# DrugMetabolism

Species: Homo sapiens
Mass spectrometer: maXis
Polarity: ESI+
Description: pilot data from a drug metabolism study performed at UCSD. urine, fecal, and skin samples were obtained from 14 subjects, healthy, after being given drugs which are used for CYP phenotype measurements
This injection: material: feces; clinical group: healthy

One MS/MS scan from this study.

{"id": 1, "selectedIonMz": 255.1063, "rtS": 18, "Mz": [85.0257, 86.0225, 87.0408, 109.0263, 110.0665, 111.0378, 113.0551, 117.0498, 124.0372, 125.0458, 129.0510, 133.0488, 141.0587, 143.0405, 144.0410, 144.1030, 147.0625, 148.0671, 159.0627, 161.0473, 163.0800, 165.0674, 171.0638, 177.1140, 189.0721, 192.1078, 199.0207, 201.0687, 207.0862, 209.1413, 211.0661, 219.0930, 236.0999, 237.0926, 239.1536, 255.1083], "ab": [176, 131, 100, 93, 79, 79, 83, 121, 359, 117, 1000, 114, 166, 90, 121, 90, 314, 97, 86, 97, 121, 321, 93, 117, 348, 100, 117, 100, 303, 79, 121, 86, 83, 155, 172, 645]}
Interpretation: Small ions: 86.0225 C3H4NO2+.
